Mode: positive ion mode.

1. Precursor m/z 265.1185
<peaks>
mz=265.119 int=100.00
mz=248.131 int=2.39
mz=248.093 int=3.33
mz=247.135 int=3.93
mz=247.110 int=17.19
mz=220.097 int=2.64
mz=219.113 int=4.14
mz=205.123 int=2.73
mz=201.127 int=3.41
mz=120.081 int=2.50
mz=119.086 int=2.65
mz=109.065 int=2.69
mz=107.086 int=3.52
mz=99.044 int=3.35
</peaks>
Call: The ion is C13H17N2O4+. (p = 0.97). Retention 1.5 min.
Peak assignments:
265.119 = C13H17N2O4+ precursor
248.093 = C13H14NO4+ (loss of NH3)
220.097 = C12H14NO3+ (loss of CH3NO)
219.113 = C12H15N2O2+ (loss of CH2O2)
120.081 = C8H10N+ (loss of C5H7NO4)
119.086 = C9H11+ (loss of C4H6N2O4)
109.065 = C7H9O+ (loss of C6H8N2O3)
107.086 = C8H11+ (loss of C5H6N2O4)
99.044 = C5H7O2+ (loss of C8H10N2O2)

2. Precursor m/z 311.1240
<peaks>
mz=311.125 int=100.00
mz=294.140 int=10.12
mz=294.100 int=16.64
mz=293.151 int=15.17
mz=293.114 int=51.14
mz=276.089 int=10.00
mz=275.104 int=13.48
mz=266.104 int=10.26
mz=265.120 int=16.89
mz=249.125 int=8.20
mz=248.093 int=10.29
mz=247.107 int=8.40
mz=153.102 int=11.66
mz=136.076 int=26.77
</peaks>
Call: C14H19N2O6+; most likely C14H18N2O6 as [M+H]+. No structure assigned. (p = 0.72). Retention 1.7 min.
Peak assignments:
311.125 = C14H19N2O6+ precursor
293.114 = C14H17N2O5+ (loss of H2O)
275.104 = C14H15N2O4+ (loss of 2 H2O)
247.107 = C13H15N2O3+ (loss of CH2O2 + H2O)
153.102 = C8H13N2O+ (loss of C6H6O5)
136.076 = C8H10NO+ (loss of C6H9NO5)

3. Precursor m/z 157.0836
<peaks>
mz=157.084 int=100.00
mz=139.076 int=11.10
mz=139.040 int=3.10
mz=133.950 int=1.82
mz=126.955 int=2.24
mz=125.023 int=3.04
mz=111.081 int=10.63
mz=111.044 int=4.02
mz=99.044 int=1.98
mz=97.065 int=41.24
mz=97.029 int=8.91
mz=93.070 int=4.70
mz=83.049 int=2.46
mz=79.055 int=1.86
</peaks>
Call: C6H14NaO3+; most likely C6H14O3 as [M+Na]+. No structure assigned. Another ion of the same compound would help confirm this. (p = 0.86). Retention 2.1 min.
Peak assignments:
157.084 = C6H14NaO3+ precursor
97.065 = C6H9O+ (loss of H5NaO2)
83.049 = C5H7O+ (loss of CH7NaO2)
79.055 = C6H7+ (loss of H7NaO3)

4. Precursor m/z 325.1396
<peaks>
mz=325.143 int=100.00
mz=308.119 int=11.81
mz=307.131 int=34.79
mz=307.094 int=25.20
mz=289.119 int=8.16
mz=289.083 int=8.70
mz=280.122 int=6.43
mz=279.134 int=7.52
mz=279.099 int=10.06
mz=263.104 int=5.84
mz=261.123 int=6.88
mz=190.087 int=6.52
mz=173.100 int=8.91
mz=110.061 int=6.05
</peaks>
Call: Mass differences fit 2 H2O to 289.119, CH2O2 to 279.134, C2H6O to 279.099, CH2O2 + H2O to 261.123. Low-mass fragments fit 110.061 C6H8NO+. Retention 1.4 min.

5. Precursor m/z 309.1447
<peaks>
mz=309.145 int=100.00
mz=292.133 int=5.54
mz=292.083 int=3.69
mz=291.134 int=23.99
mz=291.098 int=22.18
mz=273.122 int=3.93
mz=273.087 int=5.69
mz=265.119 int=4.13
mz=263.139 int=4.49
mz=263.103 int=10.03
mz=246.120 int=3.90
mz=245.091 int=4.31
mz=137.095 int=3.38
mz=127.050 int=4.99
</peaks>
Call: Ion formula probably C15H21N2O5+. (p = 0.59). Retention 1.6 min.
Peak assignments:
309.145 = C15H21N2O5+ precursor
291.134 = C15H19N2O4+ (loss of H2O)
265.119 = C13H17N2O4+ (loss of C2H4O)
263.139 = C14H19N2O3+ (loss of CH2O2)
263.103 = C13H15N2O4+ (loss of C2H6O)
127.050 = C5H7N2O2+ (loss of C10H14O3)

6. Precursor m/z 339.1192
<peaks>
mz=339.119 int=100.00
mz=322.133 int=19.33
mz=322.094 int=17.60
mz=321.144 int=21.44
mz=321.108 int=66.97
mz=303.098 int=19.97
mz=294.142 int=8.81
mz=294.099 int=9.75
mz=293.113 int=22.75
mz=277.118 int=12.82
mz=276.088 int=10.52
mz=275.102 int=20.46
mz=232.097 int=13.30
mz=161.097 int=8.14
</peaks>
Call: C15H19N2O7+; most likely C15H18N2O7 as [M+H]+. No structure assigned. (p = 0.84). Retention 1.5 min.
Peak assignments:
339.119 = C15H19N2O7+ precursor
321.108 = C15H17N2O6+ (loss of H2O)
303.098 = C15H15N2O5+ (loss of 2 H2O)
293.113 = C14H17N2O5+ (loss of CH2O2)
277.118 = C14H17N2O4+ (loss of CH2O3)
276.088 = C14H14NO5+ (loss of CH5NO2)
275.102 = C14H15N2O4+ (loss of CH2O2 + H2O)
232.097 = C13H14NO3+ (loss of C2H5NO4)
161.097 = C11H13O+ (loss of C4H6N2O6)

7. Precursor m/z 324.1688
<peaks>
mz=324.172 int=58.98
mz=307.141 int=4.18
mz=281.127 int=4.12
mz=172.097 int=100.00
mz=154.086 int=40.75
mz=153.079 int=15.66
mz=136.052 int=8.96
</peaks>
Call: Low-mass fragments fit 172.097 C8H14NO3+, 154.086 C8H12NO2+. Retention 1.3 min.

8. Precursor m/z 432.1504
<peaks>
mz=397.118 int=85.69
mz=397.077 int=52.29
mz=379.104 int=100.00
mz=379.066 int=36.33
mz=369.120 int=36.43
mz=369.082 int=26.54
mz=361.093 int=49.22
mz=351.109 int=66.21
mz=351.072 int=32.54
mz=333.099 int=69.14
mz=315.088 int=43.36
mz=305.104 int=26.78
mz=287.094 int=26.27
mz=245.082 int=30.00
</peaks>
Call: C18H26NO11+; most likely C18H22O11 as [M+NH4]+. No structure assigned. Retention 2.0 min.

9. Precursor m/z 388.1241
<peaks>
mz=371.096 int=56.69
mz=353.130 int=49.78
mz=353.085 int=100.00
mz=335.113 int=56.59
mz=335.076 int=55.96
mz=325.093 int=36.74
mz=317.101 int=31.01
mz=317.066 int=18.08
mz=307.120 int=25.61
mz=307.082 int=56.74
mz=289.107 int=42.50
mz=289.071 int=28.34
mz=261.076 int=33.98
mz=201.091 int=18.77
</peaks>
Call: C16H22NO10+; most likely C16H18O10 as [M+NH4]+. No structure assigned. Retention 1.6 min.

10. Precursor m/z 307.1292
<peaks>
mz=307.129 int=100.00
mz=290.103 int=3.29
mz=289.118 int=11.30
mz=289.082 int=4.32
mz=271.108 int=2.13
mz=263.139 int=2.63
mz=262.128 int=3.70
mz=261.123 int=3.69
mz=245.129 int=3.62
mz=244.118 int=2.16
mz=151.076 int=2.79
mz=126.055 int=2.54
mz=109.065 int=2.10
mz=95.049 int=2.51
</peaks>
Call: Ion formula probably C15H19N2O5+. (p = 0.57). Retention 1.6 min.
Peak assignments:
307.129 = C15H19N2O5+ precursor
290.103 = C15H16NO5+ (loss of NH3)
289.118 = C15H17N2O4+ (loss of H2O)
271.108 = C15H15N2O3+ (loss of 2 H2O)
263.139 = C14H19N2O3+ (loss of CO2)
261.123 = C14H17N2O3+ (loss of CH2O2)
245.129 = C14H17N2O2+ (loss of CH2O3)
151.076 = C9H11O2+ (loss of C6H8N2O3)
126.055 = C6H8NO2+ (loss of C9H11NO3)
109.065 = C7H9O+ (loss of C8H10N2O4)
95.049 = C6H7O+

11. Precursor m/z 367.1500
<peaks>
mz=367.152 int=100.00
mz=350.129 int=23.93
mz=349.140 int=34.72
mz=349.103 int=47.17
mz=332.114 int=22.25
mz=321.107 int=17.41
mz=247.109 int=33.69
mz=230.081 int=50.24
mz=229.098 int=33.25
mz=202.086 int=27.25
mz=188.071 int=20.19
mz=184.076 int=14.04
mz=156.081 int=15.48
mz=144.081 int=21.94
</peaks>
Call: [M+H]+ of C17H22N2O7; best candidate, uncertain: Tryptophan 2-C-mannoside, NC(Cc1c(C2OC(CO)C(O)C(O)C2O)[nH]c2ccccc12)C(=O)O. (p = 0.58). Retention 1.5 min.
Candidates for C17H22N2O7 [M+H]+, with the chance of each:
Tryptophan 2-C-mannoside, NC(Cc1c(C2OC(CO)C(O)C(O)C2O)[nH]c2ccccc12)C(=O)O (58%)
O=C(O)C1Cc2c([nH]c3ccccc23)C(C(O)C(O)C(O)C(O)CO)N1 (10%)
1-beta-D-Glucopyranosyl-L-tryptophan, NC(Cc1cn(C2OC(CO)C(O)C(O)C2O)c2ccccc12)C(=O)O (6%)
not listed (26%)
Peak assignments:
367.152 = C17H23N2O7+ precursor
349.140 = C17H21N2O6+ (loss of H2O)
321.107 = C15H17N2O6+ (loss of C2H6O)
247.109 = C13H15N2O3+ (loss of C4H8O4)
230.081 = C13H12NO3+ (loss of C4H11NO4)
229.098 = C13H13N2O2+ (loss of C4H10O5)
202.086 = C12H12NO2+ (loss of C5H11NO5)
188.071 = C11H10NO2+ (loss of C6H13NO5)
184.076 = C12H10NO+ (loss of C5H13NO6)
156.081 = C11H10N+
144.081 = C10H10N+

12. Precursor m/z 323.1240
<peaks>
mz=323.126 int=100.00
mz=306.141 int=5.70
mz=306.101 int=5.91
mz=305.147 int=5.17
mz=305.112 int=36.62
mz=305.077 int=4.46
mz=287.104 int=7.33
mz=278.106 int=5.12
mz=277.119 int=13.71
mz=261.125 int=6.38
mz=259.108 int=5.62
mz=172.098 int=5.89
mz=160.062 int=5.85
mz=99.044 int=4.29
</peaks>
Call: The ion is C15H19N2O6+. Retention 1.6 min.

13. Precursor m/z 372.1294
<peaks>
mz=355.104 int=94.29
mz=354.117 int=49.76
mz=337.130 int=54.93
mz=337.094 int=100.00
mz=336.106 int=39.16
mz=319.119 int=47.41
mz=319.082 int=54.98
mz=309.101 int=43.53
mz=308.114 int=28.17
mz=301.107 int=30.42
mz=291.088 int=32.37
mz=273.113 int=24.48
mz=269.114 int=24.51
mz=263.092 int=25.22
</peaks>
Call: The ion is C16H22NO9+. Retention 2.0 min.

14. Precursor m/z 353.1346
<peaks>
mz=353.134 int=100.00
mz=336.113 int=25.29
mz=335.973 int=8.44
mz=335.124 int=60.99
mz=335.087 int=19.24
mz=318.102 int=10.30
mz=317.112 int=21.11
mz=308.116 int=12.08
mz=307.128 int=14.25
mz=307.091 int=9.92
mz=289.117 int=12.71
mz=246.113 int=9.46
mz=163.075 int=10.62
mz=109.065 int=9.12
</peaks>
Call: C16H21N2O7+; most likely C16H20N2O7 as [M+H]+. No structure assigned. Class: Carboxylic acids and derivatives. This scan alone may not settle the call. (p = 0.83). Retention 1.6 min.
Peak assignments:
353.134 = C16H21N2O7+ precursor
335.124 = C16H19N2O6+ (loss of H2O)
289.117 = C12H19NO7+•
246.113 = C14H16NO3+ (loss of C2H5NO4)
163.075 = C10H11O2+ (loss of C6H10N2O5)
109.065 = C7H9O+

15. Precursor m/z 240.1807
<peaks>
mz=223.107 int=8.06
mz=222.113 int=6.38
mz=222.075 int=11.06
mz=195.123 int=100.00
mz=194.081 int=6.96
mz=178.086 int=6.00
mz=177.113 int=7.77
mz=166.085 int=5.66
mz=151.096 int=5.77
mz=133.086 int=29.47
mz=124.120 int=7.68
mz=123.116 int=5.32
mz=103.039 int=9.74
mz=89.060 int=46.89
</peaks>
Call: C10H26NO5+; most likely C10H22O5 as [M+NH4]+. No structure assigned. This scan alone may not settle the call. (p = 0.85). Retention 1.6 min.
Peak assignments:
195.123 = C8H19O5+ (loss of C2H7N)
177.113 = C8H17O4+ (loss of C2H9NO)
151.096 = C6H15O4+ (loss of C4H11NO)
123.116 = C9H15+ (loss of CH11NO5)
103.039 = C4H7O3+ (loss of C6H19NO2)
89.060 = C4H9O2+ (loss of C6H17NO3)

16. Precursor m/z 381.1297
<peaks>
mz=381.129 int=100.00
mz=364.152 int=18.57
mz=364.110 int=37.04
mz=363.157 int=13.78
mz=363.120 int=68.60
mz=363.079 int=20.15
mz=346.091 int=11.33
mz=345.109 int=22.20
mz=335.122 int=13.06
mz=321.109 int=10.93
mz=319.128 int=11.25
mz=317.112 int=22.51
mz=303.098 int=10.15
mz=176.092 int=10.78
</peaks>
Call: The ion is C17H21N2O8+. Retention 1.2 min.

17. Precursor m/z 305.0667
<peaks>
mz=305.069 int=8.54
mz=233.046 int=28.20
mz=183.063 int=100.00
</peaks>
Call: C10H18NaO7S+; most likely C10H18O7S as [M+Na]+. No structure assigned. Another ion of the same compound would help confirm this. (p = 0.71). Retention 1.8 min.
Peak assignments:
305.069 = C10H18NaO7S+ precursor
233.046 = C7H14NaO5S+ (loss of C3H4O2)
183.063 = C7H12NaO4+ (loss of C3H6O3S)

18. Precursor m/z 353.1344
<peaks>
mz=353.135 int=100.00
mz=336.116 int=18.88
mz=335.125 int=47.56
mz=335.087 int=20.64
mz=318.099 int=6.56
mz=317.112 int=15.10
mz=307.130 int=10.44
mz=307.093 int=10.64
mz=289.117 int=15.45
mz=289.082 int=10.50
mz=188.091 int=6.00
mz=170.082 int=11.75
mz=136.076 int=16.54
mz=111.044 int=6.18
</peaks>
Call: Ion formula probably C16H21N2O7+. (p = 0.85). Retention 1.3 min.
Peak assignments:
353.135 = C16H21N2O7+ precursor
335.125 = C16H19N2O6+ (loss of H2O)
307.093 = C14H15N2O6+ (loss of C2H6O)
289.082 = C14H13N2O5+ (loss of C2H8O2)
188.091 = C8H14NO4+ (loss of C8H7NO3)
170.082 = C8H12NO3+ (loss of C8H9NO4)
136.076 = C8H10NO+
111.044 = C6H7O2+

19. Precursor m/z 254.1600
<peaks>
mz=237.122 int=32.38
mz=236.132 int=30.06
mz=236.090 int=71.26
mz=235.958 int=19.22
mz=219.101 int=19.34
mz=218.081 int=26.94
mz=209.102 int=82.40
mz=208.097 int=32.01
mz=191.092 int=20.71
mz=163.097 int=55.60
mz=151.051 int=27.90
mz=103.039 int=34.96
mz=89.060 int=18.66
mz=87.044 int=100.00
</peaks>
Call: C10H24NO6+; most likely C10H20O6 as [M+NH4]+. No structure assigned. Retention 1.9 min.

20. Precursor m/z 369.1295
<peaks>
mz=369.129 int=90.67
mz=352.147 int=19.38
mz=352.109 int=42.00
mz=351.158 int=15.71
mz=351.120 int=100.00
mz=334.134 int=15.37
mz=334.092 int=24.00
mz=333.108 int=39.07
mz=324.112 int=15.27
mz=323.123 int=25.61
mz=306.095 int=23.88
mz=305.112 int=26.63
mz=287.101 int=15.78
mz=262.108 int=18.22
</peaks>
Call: C16H21N2O8+; most likely C16H20N2O8 as [M+H]+. No structure assigned. This scan alone may not settle the call. (p = 0.78). Retention 2.0 min.
Peak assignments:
369.129 = C16H21N2O8+ precursor
351.120 = C16H19N2O7+ (loss of H2O)
334.092 = C16H16NO7+ (loss of H2O + NH3)
333.108 = C16H17N2O6+ (loss of 2 H2O)
323.123 = C15H19N2O6+ (loss of CH2O2)
305.112 = C15H17N2O5+ (loss of CH2O2 + H2O)
287.101 = C12H17NO7+•
262.108 = C14H16NO4+ (loss of C2H5NO4)

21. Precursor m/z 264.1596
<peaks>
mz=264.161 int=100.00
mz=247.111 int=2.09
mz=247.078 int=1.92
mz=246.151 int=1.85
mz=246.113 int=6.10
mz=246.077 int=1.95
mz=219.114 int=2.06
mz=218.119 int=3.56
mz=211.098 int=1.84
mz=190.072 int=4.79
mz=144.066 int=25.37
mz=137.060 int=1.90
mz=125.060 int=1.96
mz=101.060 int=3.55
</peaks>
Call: Ion formula probably C15H22NO3+. (p = 0.89). Retention 1.4 min.
Peak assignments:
264.161 = C15H22NO3+ precursor
218.119 = C13H16NO2+ (loss of C2H6O)
144.066 = C6H10NO3+ (loss of C9H12)
137.060 = C8H9O2+ (loss of C7H13NO)
125.060 = C7H9O2+ (loss of C8H13NO)
101.060 = C5H9O2+ (loss of C10H13NO)

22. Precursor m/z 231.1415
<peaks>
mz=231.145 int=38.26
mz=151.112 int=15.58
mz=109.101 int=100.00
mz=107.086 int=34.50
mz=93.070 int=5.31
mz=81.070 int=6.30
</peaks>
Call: Candidate ion formulas, none certain: C12H23O2S+ (77% of fragment height). Under C12H23O2S+: peaks explained: 151.112 C10H15O+, 109.101 C8H13+, 107.086 C8H11+, 93.070 C7H9+, 81.070 C6H9+. Retention 1.6 min.

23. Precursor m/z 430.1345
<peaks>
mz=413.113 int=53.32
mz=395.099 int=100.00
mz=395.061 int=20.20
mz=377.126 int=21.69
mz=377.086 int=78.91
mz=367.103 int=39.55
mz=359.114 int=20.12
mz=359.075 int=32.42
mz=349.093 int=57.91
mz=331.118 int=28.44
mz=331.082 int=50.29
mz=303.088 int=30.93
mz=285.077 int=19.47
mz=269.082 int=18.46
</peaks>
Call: C18H24NO11+; most likely C18H20O11 as [M+NH4]+. No structure assigned. Retention 1.2 min.

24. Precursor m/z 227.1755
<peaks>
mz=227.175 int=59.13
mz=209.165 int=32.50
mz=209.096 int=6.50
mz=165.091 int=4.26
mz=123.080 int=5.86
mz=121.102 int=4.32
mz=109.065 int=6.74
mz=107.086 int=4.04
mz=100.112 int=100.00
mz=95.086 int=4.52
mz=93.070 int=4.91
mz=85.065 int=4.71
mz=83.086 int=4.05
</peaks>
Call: The ion is C12H23N2O2+. This scan alone may not settle the call. (p = 0.94). Retention 1.2 min.
Peak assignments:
227.175 = C12H23N2O2+ precursor
209.165 = C12H21N2O+ (loss of H2O)
123.080 = C8H11O+ (loss of C4H12N2O)
121.102 = C9H13+ (loss of C3H10N2O2)
109.065 = C7H9O+ (loss of C5H14N2O)
107.086 = C8H11+ (loss of C4H12N2O2)
100.112 = C6H14N+ (loss of C6H9NO2)
95.086 = C7H11+ (loss of C5H12N2O2)
93.070 = C7H9+ (loss of C5H14N2O2)
85.065 = C5H9O+ (loss of C7H14N2O)
83.086 = C6H11+ (loss of C6H12N2O2)

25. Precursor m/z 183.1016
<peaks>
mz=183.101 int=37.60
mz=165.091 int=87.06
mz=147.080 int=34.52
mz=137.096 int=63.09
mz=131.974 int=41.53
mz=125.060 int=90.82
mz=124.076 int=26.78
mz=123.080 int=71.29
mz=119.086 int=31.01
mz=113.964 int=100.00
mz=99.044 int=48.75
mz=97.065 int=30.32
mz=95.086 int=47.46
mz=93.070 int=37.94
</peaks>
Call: C10H15O3+; most likely C10H14O3 as [M+H]+. No structure assigned. (p = 0.82). Retention 1.5 min.
Peak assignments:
183.101 = C10H15O3+ precursor
165.091 = C10H13O2+ (loss of H2O)
147.080 = C10H11O+ (loss of 2 H2O)
137.096 = C9H13O+ (loss of CH2O2)
125.060 = C7H9O2+ (loss of C3H6O)
123.080 = C8H11O+ (loss of C2H4O2)
119.086 = C9H11+ (loss of CH2O2 + H2O)
99.044 = C5H7O2+ (loss of C5H8O)
97.065 = C6H9O+ (loss of C4H6O2)
95.086 = C7H11+ (loss of C3H4O3)
93.070 = C7H9+ (loss of C3H6O3)

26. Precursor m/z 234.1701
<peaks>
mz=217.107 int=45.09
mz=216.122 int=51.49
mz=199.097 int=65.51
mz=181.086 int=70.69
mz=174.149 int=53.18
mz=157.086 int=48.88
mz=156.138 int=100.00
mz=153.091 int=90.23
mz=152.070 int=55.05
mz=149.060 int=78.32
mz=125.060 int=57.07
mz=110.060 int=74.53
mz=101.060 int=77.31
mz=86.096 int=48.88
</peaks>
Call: Ion formula probably C11H24NO4+. (p = 0.84). Retention 1.5 min.
Peak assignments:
174.149 = C9H20NO2+ (loss of C2H4O2)
157.086 = C8H13O3+ (loss of C3H11NO)
156.138 = C9H18NO+ (loss of C2H6O3)
153.091 = C9H13O2+ (loss of C2H11NO2)
125.060 = C7H9O2+ (loss of C4H15NO2)
110.060 = C6H8NO+ (loss of C5H16O3)
101.060 = C5H9O2+ (loss of C6H15NO2)
86.096 = C5H12N+ (loss of C6H12O4)

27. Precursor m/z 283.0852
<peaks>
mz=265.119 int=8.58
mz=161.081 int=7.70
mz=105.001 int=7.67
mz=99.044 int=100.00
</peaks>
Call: C10H19O7S+; most likely C10H18O7S as [M+H]+. No structure assigned. (p = 0.76). Retention 1.7 min.
Peak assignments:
161.081 = C7H13O4+ (loss of C3H6O3S)
105.001 = C3H5O2S+ (loss of C7H14O5)
99.044 = C5H7O2+ (loss of C5H12O5S)

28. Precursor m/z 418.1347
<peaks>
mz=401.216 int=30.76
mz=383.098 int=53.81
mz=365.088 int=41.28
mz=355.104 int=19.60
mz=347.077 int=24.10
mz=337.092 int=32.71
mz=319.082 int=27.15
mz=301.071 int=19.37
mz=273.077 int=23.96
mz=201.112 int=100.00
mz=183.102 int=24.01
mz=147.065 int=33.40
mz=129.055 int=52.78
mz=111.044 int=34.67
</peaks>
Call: C17H24NO11+; most likely C17H20O11 as [M+NH4]+. No structure assigned. (p = 0.88). Retention 1.2 min.
Peak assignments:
383.098 = C17H19O10+ (loss of H2O + NH3)
365.088 = C17H17O9+ (loss of 2 H2O + NH3)
347.077 = C17H15O8+ (loss of H9NO3)
337.092 = C16H17O8+ (loss of CH7NO3)
319.082 = C16H15O7+ (loss of CH9NO4)
301.071 = C16H13O6+ (loss of CH11NO5)
201.112 = C10H17O4+
183.102 = C10H15O3+
147.065 = C6H11O4+
129.055 = C6H9O3+
111.044 = C6H7O2+

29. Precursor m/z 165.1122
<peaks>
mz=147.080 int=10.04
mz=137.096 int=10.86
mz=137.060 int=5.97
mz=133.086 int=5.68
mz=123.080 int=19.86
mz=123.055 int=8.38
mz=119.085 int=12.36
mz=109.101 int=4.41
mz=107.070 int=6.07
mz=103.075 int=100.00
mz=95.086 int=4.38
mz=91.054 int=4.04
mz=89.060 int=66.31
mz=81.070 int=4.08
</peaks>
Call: Tentatively Triethylene glycol monomethyl ether, COCCOCCOCCO or a related isomer (C7H16O4, [M+H]+). (p = 0.51). Retention 1.8 min.
Candidates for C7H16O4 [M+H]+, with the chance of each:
Triethylene glycol monomethyl ether, COCCOCCOCCO (10%)
not listed (90%)
Peak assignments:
133.086 = C6H13O3+ (loss of CH4O)
107.070 = C4H11O3+ (loss of C3H6O)
103.075 = C5H11O2+ (loss of C2H6O2)
89.060 = C4H9O2+ (loss of C3H8O2)
81.070 = C6H9+ (loss of CH8O4)

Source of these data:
Source given for the study: environmental samples
MS platform: Q Exactive
Study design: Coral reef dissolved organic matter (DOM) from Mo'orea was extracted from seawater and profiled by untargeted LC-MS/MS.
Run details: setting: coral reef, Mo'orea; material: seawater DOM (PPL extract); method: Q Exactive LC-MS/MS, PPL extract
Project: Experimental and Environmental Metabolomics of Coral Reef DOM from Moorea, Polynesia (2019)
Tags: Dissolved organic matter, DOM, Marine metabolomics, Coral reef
